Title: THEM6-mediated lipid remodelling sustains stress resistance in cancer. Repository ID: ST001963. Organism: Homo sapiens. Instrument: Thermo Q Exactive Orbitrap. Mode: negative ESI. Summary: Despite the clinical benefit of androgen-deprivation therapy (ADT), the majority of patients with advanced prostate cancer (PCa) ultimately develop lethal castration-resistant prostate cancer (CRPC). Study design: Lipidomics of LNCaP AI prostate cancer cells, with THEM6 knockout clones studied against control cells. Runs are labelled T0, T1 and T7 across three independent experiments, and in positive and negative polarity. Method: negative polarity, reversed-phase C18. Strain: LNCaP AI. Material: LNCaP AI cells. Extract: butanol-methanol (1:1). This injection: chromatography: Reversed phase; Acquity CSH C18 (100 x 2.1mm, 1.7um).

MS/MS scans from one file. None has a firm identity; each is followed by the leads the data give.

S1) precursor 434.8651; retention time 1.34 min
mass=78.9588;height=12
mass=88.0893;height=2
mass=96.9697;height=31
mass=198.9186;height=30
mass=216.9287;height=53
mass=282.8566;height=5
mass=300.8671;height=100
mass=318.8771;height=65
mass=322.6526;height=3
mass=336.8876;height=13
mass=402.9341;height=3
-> Likely inorganic or metal-containing ion.

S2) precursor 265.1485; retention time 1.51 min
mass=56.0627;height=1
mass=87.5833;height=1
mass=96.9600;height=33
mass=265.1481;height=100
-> Ion C12H25O4S-, likely [M-H]- of C12H26O4S; structure open. Class: Organic sulfuric acids and derivatives. A better scan would help confirm this.
Peaks: 96.9600 HO4S-; 265.1481 precursor
Structure candidates for C12H26O4S [M-H]-, most likely first: Dodecyl sulfate, CCCCCCCCCCCCOS(=O)(=O)O: 29%; dodecan-5-yl hydrogen sulfate, CCCCCCCC(CCCC)OS(=O)(=O)O: 4%; dodecan-4-yl hydrogen sulfate, CCCCCCCCC(CCC)OS(=O)(=O)O: 3%; other: 64%

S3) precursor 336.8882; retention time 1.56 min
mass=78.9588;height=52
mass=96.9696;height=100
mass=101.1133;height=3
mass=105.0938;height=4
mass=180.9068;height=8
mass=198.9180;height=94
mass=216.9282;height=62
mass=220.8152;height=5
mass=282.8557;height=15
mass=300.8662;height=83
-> Likely inorganic or metal-containing ion.

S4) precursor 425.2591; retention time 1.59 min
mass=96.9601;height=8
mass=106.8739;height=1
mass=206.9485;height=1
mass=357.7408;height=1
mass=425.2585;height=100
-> Tentative composition C20H41O7S-.
Peaks: 96.9601 HO4S-; 425.2585 precursor
Structure candidates for C20H42O7S [M-H]-, most likely first: 2-[2-(2-tetradecoxyethoxy)ethoxy]ethyl hydrogen sulfate, CCCCCCCCCCCCCCOCCOCCOCCOS(=O)(=O)O: 40%; other: 60%

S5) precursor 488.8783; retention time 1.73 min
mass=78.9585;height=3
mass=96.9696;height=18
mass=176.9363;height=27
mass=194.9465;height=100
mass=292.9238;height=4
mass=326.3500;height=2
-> Likely inorganic or metal-containing ion.

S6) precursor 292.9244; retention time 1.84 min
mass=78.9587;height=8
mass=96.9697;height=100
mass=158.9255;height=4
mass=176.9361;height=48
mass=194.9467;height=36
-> Likely inorganic or metal-containing ion.

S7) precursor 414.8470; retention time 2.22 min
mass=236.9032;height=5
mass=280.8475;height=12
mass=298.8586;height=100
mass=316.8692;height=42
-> Likely inorganic or metal-containing ion.

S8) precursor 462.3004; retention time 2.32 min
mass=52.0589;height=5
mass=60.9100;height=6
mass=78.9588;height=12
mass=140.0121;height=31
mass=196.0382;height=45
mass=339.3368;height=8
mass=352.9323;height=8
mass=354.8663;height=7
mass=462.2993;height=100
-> Ion C23H45NO6P-, likely [M-H]- of C23H46NO6P; structure open. Class: Glycerophospholipids.
Peaks: 78.9588 O3P-; 140.0121 C2H7NO4P-; 196.0382 C5H11NO5P-; 462.2993 precursor

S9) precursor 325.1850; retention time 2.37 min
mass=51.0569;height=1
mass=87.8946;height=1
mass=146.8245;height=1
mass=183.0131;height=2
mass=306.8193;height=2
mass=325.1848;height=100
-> Tentative composition C18H29O3S-.

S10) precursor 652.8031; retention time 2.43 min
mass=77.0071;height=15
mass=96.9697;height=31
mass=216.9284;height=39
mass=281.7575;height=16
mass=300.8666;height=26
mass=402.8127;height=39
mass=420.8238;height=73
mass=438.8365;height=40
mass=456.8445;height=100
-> Likely inorganic or metal-containing ion.

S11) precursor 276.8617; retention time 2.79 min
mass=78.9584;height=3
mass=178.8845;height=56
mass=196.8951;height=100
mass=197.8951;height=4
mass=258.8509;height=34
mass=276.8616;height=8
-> Likely inorganic or metal-containing ion.

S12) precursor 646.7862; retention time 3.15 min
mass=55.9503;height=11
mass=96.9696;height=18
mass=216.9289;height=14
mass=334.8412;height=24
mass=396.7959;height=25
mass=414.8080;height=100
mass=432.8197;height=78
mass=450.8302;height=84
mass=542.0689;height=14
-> Likely inorganic or metal-containing ion.

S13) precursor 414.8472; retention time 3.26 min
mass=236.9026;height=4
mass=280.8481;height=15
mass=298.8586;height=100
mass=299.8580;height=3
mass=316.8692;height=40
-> Likely inorganic or metal-containing ion.

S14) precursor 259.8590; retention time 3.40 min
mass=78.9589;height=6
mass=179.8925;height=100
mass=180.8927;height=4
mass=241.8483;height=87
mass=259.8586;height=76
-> Likely inorganic or metal-containing ion.

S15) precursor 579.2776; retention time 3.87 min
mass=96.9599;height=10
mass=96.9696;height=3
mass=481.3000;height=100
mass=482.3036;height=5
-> Formula candidates: C27H48O9PS-, score 0.14. Mass differences fit H3PO4 to 481.3000.

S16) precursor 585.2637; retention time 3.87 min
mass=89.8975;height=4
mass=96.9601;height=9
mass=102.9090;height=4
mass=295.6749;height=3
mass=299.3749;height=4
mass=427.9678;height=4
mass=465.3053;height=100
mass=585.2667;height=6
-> Formula candidates: C24H46N2O10PS-, score 0.16.

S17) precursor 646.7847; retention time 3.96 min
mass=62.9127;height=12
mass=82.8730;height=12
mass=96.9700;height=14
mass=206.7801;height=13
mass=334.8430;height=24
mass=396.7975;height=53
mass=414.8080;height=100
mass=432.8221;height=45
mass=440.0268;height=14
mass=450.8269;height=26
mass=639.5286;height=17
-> Likely inorganic or metal-containing ion.

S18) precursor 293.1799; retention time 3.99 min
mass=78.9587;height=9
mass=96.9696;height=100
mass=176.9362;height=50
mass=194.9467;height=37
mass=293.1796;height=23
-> Likely inorganic or metal-containing ion.

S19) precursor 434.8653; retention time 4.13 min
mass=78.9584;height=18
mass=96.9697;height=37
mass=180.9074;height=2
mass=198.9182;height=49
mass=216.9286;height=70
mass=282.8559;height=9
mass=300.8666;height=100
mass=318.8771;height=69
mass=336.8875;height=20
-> Likely inorganic or metal-containing ion.
